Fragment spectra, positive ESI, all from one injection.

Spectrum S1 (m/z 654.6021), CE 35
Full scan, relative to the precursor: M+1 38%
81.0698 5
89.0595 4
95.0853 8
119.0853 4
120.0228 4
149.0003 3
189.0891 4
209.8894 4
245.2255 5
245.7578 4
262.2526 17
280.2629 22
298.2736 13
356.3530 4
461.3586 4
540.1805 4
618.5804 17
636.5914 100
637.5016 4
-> A weak lead: Cer 40:1;O4, C40H79NO5, [M+H]+. Retention time: 541 s.
Fragment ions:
  636.5914 C40H78NO4+ (H2O lost)
  618.5804 C40H76NO3+ (2 H2O lost)
  298.2736 C18H36NO2+
  280.2629 C18H34NO+
  262.2526 C18H32N+
  245.2255 C18H29+
  119.0853 C9H11+
  95.0853 C7H11+
  81.0698 C6H9+

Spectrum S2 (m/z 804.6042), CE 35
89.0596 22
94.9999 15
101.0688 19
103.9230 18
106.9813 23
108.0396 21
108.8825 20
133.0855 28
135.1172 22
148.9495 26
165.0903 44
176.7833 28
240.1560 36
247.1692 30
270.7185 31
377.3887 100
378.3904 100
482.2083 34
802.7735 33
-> Fragments with one fitting formula: 89.0596 C4H9O2+. Commonly read as 89.0596 (polyethylene glycol unit), though other structures fit. The spectrum may be mixed. Retention time: 554 s.

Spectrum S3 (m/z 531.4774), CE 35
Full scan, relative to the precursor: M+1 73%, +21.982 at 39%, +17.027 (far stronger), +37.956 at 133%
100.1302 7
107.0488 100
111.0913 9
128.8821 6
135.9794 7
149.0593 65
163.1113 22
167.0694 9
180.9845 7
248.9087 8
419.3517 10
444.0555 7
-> Likely Irganox 1076, CCCCCCCCCCCCCCCCCCOC(=O)CCc1cc(C(C)(C)C)c(O)c(C(C)(C)C)c1 or a close isomer (C35H62O3, [M+H]+). Retention time: 548 s.
Fragment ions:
  419.3517 C27H47O3+ (C8H16 lost)
  167.0694 C9H11O3+
  163.1113 C11H15O+
  149.0593 C9H9O2+
  107.0488 C7H7O+
Possible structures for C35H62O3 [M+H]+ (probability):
  Irganox 1076, CCCCCCCCCCCCCCCCCCOC(=O)CCc1cc(C(C)(C)C)c(O)c(C(C)(C)C)c1, p=0.74
  octadecyl 3-[3,5-di(butan-2-yl)-4-hydroxyphenyl]propanoate, CCCCCCCCCCCCCCCCCCOC(=O)CCc1cc(C(C)CC)c(O)c(C(C)CC)c1, p=0.04
  not listed, p=0.22

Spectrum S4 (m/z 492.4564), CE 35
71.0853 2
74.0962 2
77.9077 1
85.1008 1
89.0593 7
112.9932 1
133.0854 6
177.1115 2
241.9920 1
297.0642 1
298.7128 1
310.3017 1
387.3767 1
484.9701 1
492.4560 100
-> Fragments with one fitting formula: 89.0593 C4H9O2+, 85.1008 C6H13+, 74.0962 C4H12N+, 71.0853 C5H11+. Commonly read as 89.0593 (polyethylene glycol unit), though other structures fit. The spectrum may be mixed. Retention time: 582 s.

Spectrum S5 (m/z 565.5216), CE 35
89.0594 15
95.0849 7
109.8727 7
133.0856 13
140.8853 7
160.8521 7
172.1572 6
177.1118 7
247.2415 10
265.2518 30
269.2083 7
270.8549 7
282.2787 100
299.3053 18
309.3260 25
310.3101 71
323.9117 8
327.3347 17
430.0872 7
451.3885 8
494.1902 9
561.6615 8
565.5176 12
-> Fragments with one fitting formula: 95.0849 C7H11+, 89.0594 C4H9O2+. Commonly read as 89.0594 (polyethylene glycol unit), though other structures fit. The spectrum may be mixed. Retention time: 563 s.

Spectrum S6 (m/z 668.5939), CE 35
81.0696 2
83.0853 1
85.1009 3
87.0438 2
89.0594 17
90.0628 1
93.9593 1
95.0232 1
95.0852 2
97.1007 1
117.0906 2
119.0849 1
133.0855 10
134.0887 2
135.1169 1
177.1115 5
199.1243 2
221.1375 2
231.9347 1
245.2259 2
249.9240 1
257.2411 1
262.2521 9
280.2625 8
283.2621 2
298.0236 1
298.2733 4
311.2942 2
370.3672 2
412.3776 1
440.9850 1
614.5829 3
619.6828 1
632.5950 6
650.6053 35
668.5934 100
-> Composition C42H79NNaO3+; not identified further. Another ion of the same compound would help confirm this. The spectrum may be mixed. Retention time: 560 s.
Fragment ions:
  668.5934 precursor
  614.5829 C39H77NNaO2+ (C3H2O lost)
  370.3672 C23H48NO2+
  311.2942 C20H39O2+
  298.2733 C18H36NO2+
  283.2621 C18H35O2+
  280.2625 C18H34NO+
  262.2521 C18H32N+
  245.2259 C18H29+
  117.0906 C6H13O2+
  95.0852 C7H11+
  87.0438 C4H7O2+
  85.1009 C6H13+
  81.0696 C6H9+

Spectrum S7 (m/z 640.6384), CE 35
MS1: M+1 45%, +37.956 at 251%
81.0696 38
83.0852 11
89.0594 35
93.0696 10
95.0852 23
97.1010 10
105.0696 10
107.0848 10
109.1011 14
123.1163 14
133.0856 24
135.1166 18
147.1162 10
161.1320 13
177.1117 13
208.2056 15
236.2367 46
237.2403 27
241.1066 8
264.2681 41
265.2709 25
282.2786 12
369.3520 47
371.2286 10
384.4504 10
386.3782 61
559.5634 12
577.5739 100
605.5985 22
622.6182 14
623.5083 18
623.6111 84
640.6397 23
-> Mass differences fit NH3 to 623.6111. Fragments with one fitting formula: 161.1320 C12H17+, 147.1162 C11H15+, 135.1166 C10H15+, 123.1163 C9H15+, 109.1011 C8H13+, 107.0848 C8H11+, 105.0696 C8H9+, 97.1010 C7H13+, 95.0852 C7H11+, 93.0696 C7H9+, 89.0594 C4H9O2+, 83.0852 C6H11+, 81.0696 C6H9+. Commonly read as 89.0594 (polyethylene glycol unit), though other structures fit. Retention time: 560 s.

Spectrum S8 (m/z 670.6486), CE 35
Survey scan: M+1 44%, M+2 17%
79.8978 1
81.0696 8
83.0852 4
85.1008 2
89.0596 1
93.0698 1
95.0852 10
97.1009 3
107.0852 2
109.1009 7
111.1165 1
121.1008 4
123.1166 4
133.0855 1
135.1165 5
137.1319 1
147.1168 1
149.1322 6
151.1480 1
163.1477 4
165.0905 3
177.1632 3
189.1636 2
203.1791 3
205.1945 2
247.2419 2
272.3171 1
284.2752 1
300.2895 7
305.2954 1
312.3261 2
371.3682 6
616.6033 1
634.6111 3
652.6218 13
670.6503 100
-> Fragments with one fitting formula: 163.1477 C12H19+, 151.1480 C11H19+, 149.1322 C11H17+, 147.1168 C11H15+, 137.1319 C10H17+, 135.1165 C10H15+, 123.1166 C9H15+, 121.1008 C9H13+, 111.1165 C8H15+, 109.1009 C8H13+, 107.0852 C8H11+, 97.1009 C7H13+, 95.0852 C7H11+, 93.0698 C7H9+, 89.0596 C4H9O2+, 85.1008 C6H13+, 83.0852 C6H11+, 81.0696 C6H9+. Retention time: 558 s.

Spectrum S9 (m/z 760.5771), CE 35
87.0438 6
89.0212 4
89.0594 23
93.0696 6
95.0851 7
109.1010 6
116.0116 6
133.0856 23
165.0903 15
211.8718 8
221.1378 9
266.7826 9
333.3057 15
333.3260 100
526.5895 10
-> Fragments with one fitting formula: 109.1010 C8H13+, 95.0851 C7H11+, 93.0696 C7H9+, 89.0594 C4H9O2+, 87.0438 C4H7O2+. Commonly read as 89.0594 (polyethylene glycol unit), though other structures fit. The spectrum may be mixed. Retention time: 542 s.

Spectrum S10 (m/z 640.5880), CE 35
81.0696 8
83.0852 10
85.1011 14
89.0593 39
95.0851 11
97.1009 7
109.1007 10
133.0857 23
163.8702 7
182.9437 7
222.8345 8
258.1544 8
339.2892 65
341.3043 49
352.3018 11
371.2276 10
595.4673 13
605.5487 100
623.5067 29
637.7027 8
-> Ion formula probably C39H78NO5+. The spectrum may be mixed. Retention time: 586 s.
Fragment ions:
  605.5487 C39H73O4+ (H2O + NH3 lost)
  341.3043 C21H41O3+
  339.2892 C21H39O3+
  109.1007 C8H13+
  97.1009 C7H13+
  95.0851 C7H11+
  85.1011 C6H13+
  83.0852 C6H11+
  81.0696 C6H9+

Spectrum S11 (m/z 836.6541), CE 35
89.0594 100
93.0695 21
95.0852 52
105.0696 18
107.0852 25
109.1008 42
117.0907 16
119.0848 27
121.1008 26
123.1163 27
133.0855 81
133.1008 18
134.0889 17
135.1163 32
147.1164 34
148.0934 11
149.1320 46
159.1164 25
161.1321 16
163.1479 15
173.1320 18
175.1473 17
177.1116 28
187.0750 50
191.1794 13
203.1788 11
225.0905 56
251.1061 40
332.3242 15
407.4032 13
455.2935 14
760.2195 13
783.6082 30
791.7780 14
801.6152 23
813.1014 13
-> Fragments with one fitting formula: 173.1320 C13H17+, 163.1479 C12H19+, 161.1321 C12H17+, 159.1164 C12H15+, 149.1320 C11H17+, 147.1164 C11H15+, 135.1163 C10H15+, 123.1163 C9H15+, 121.1008 C9H13+, 119.0848 C9H11+, 117.0907 C6H13O2+, 109.1008 C8H13+, 107.0852 C8H11+, 105.0696 C8H9+, 95.0852 C7H11+, 93.0695 C7H9+, 89.0594 C4H9O2+. Commonly read as 89.0594 (polyethylene glycol unit), though other structures fit. The spectrum may be mixed. Retention time: 582 s.

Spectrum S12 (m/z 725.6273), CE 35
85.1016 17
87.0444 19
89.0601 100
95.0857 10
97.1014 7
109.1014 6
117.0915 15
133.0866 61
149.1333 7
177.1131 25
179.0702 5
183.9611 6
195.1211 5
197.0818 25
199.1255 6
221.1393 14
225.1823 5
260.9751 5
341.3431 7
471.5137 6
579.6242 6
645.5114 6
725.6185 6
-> Fragments with one fitting formula: 109.1014 C8H13+, 97.1014 C7H13+, 95.0857 C7H11+, 87.0444 C4H7O2+. The spectrum may be mixed. Retention time: 581 s.

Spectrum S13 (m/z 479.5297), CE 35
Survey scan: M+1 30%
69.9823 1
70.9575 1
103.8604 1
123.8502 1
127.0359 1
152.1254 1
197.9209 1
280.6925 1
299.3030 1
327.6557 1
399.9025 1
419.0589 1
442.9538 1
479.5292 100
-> Reads as inorganic or metal-containing ion. Retention time: 555 s.

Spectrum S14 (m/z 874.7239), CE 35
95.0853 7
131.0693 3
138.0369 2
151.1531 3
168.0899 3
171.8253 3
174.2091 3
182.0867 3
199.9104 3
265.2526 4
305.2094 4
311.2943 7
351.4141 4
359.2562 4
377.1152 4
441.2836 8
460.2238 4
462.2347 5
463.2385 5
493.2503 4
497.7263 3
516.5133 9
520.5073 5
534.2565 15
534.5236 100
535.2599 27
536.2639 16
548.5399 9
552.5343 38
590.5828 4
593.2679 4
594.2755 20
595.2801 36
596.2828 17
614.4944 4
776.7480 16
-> Ion formula probably C50H101NO8P+. This scan alone may not settle the call. Retention time: 570 s.
Fragment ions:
  776.7480 C50H98NO4+ (H3PO4 lost)
  552.5343 C35H70NO3+
  548.5399 C36H70NO2+
  534.5236 C35H68NO2+
  520.5073 C34H66NO2+
  516.5133 C35H66NO+
  359.2562 C23H35O3+
  311.2943 C20H39O2+
  265.2526 C18H33O+
  95.0853 C7H11+

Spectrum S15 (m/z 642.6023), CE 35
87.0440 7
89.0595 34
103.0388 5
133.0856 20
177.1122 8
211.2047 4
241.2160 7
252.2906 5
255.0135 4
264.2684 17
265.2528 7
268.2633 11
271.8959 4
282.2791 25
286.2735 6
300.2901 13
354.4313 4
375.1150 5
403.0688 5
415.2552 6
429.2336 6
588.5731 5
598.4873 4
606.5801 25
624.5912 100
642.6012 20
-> Likely the lipid Cer 39:0;O4 (C39H79NO5, [M+H]+). The spectrum may be mixed. Retention time: 539 s.
Fragment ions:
  642.6012 precursor
  624.5912 C39H78NO4+ (H2O lost)
  606.5801 C39H76NO3+ (2 H2O lost)
  286.2735 C17H36NO2+
  282.2791 C18H36NO+
  268.2633 C17H34NO+
  264.2684 C18H34N+
  241.2160 C15H29O2+
  211.2047 C14H27O+
  103.0388 C4H7O3+
  87.0440 C4H7O2+

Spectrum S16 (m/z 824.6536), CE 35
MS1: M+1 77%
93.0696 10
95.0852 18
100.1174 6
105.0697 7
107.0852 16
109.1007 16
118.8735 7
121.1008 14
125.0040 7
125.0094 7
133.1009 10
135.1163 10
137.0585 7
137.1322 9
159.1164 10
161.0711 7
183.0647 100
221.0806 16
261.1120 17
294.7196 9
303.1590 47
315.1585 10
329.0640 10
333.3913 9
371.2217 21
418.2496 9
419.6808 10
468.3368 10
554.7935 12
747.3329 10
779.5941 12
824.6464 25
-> Ion formula probably C50H91KNO5+. Another ion of the same compound would help confirm this. Retention time: 546 s.
Fragment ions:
  824.6464 precursor
  779.5941 C48H84KO5+ (C2H7N lost)
  418.2496 C26H37KNO+
  371.2217 C23H31O4+
  315.1585 C19H23O4+
  303.1590 C18H23O4+
  261.1120 C15H17O4+
  221.0806 C12H13O4+
  183.0647 C9H11O4+
  159.1164 C12H15+
  137.1322 C10H17+
  137.0585 C8H9O2+
  135.1163 C10H15+
  121.1008 C9H13+
  109.1007 C8H13+
  107.0852 C8H11+
  105.0697 C8H9+
  95.0852 C7H11+
  93.0696 C7H9+

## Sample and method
Source: Homo sapiens
Instrument: Obitrap ID-X Tribrid
Method: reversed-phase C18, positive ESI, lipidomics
Decomposition stage: Skeletonised
Material: tibial bone
Time: 219 days post-mortem
Clinical group: deceased body donor
Study: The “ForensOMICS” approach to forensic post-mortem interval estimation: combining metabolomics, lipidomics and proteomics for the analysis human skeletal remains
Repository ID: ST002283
